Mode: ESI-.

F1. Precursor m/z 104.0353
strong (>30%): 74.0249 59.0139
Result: Likely formula C3H7NO3 ([M-H]-, ion C3H6NO3-). A better scan would help confirm this. Confidence 0.84. The spectrum may be mixed. RT = 7.6 min Energy setting: 30.
Assigned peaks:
m/z 59.0139 C2H3O2- (loss of CH3NO)
m/z 74.0249 C2H4NO2- (loss of CH2O)
Ranked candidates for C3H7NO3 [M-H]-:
SERINE, NC(CO)C(=O)O, p=23%
2-(hydroxymethylamino)acetic acid, O=C(O)CNCO, p=3%
2,3-dihydroxypropanamide, NC(=O)C(O)CO, p=3%
other, p=71%

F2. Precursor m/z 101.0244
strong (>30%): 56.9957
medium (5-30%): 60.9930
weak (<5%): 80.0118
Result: Composition C4H5O3-; not identified further. Some main peaks are unassigned, so the spectrum may be mixed. The spectrum may be mixed. RT = 7.6 min Energy setting: 30.

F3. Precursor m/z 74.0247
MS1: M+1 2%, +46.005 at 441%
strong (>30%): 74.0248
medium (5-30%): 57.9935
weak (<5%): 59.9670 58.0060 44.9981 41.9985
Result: Likely formula C2H5NO2 ([M-H]-, ion C2H4NO2-). Class: Carboxylic acids and derivatives. Confidence 0.99. RT = 7.5 min Energy setting: 30.
Assigned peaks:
m/z 41.9985 CNO- (loss of CH4O)
m/z 44.9981 CHO2- (loss of CH3N)
m/z 57.9935 CNO2- (loss of CH4)
m/z 74.0248 C2H4NO2- precursor
Ranked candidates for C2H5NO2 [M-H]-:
Acetohydroxamic acid, CC(=O)NO, p=42%
Glycine, NCC(=O)O, p=5%
other, p=53%

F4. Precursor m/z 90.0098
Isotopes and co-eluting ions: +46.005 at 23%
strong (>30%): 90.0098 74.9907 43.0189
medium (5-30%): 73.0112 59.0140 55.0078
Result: Unassigned. RT = 7.4 min Energy setting: 30.

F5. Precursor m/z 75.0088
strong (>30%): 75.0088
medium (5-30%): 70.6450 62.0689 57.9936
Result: Ion formula probably C2H3O3-. A better scan would help confirm this. The spectrum may be mixed. RT = 7.5 min Energy setting: 30.

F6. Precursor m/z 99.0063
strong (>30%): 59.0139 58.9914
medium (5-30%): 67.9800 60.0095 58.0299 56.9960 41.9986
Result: Small ions: 59.0139 C2H3O2-. The spectrum may be mixed. RT = 7.9 min Energy setting: 30.

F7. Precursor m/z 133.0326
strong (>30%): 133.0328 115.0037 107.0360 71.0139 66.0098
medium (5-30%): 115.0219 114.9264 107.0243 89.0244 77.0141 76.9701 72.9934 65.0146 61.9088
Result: Small ions: 71.0139 C3H3O2-. The spectrum may be mixed. RT = 7.4 min Energy setting: 30.

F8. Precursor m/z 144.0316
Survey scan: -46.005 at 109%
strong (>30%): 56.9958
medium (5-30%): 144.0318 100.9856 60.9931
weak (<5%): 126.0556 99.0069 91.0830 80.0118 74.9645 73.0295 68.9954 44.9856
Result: Ion formula probably C6H2N5-. This spectrum alone may not be enough to confirm it. Some main peaks are unassigned, so the spectrum may be mixed. RT = 7.7 min Energy setting: 30.

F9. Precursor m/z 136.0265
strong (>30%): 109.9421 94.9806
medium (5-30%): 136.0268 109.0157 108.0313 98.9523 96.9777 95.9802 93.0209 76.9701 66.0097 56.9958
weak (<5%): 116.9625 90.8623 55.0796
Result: No annotation. The spectrum may be mixed. RT = 7.8 min Energy setting: 30.

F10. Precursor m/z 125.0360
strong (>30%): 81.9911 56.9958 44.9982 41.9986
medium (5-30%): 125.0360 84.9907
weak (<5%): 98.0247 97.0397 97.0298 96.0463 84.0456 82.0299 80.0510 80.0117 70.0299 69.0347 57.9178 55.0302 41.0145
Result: Ion formula probably C5H5N2O2-. This spectrum alone may not be enough to confirm it. Some main peaks are unassigned, so the spectrum may be mixed. The spectrum may be mixed. RT = 7.7 min Energy setting: 30.

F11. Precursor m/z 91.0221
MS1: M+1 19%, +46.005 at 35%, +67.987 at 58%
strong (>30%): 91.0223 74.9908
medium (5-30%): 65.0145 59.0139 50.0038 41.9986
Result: No confident match or formula. RT = 7.8 min Energy setting: 30.

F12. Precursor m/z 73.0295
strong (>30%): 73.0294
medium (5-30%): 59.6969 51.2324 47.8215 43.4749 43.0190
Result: Composition C3H5O2-; not identified further. May be an in-source fragment. The spectrum may be mixed. RT = 7.6 min Energy setting: 30.

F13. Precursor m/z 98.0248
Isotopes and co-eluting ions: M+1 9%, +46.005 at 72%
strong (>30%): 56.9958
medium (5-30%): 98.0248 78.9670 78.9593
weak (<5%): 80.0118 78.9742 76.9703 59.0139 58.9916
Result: Likely formula C4H5NO2 ([M-H]-, ion C4H4NO2-). Some main peaks are unassigned, so the spectrum may be mixed. RT = 7.8 min Energy setting: 30.

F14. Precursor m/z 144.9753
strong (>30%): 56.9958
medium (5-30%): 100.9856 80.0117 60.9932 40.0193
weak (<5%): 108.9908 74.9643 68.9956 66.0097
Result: Unassigned. The spectrum may be mixed. RT = 7.9 min Energy setting: 30.

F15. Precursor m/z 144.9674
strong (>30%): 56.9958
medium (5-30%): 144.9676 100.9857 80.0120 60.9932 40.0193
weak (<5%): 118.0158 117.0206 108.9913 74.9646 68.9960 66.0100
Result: Ion formula probably C3HClF3O-. This spectrum alone may not be enough to confirm it. Confidence 0.71. The spectrum may be mixed. RT = 7.9 min Energy setting: 30.
Assigned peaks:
m/z 56.9958 F3- (loss of C3HClO)
m/z 144.9676 C3HClF3O- precursor
Ranked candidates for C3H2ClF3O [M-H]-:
3-chloro-1,1,1-trifluoropropan-2-one, O=C(CCl)C(F)(F)F, p=44%
other, p=56%

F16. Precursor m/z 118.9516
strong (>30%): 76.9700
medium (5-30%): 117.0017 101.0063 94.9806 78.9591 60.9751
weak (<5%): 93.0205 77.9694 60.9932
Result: Reads as inorganic or metal-containing ion. Confidence 0.80. The spectrum may be mixed. RT = 7.5 min Energy setting: 30.

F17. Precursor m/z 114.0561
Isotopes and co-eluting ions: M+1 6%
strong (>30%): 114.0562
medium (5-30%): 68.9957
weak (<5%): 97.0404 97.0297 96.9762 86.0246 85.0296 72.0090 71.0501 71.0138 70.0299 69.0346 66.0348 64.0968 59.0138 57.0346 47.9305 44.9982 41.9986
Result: Composition C5H8NO2-; not identified further. Confidence 1.00. RT = 7.4 min Energy setting: 30.
Assigned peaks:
m/z 41.9986 CNO- (loss of C4H8O)
m/z 44.9982 CHO2- (loss of C4H7N)
m/z 57.0346 C3H5O- (loss of C2H3NO)
m/z 59.0138 C2H3O2- (loss of C3H5N)
m/z 66.0348 C4H4N- (loss of CH4O2)
m/z 69.0346 C4H5O- (loss of CH3NO)
m/z 70.0299 C3H4NO- (loss of C2H4O)
m/z 71.0138 C3H3O2- (loss of C2H5N)
m/z 71.0501 C4H7O- (loss of HNCO)
m/z 72.0090 C2H2NO2- (loss of C3H6)
m/z 85.0296 C4H5O2- (loss of CH3N)
m/z 86.0246 C3H4NO2- (loss of C2H4)
m/z 97.0297 C5H5O2- (loss of NH3)
m/z 114.0562 C5H8NO2- precursor

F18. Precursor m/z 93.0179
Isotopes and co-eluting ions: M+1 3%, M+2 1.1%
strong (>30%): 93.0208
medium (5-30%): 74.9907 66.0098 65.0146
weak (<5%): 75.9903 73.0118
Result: Precursor loses NH3 to 75.9903, HF to 73.0118. RT = 7.4 min Energy setting: 30.

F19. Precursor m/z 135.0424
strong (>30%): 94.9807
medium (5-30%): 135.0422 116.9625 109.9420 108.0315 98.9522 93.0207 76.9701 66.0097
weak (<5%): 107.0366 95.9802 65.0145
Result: Ion formula probably C4H3N6-. The spectrum may be mixed. RT = 7.8 min Energy setting: 30.

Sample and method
Mass spectrometer: Thermo Orbitrap Exploris 120
Sample: run type: pooled QC; chromatography: HILIC; ACQUITY UPLC BEH Amide (150 x 2.1 mm, 1.7 μm); material: Tumor cells
Data set: Comparative Untargeted Metabolomics of TIGAR-Knockout and Control HT29 CL.16E Cells
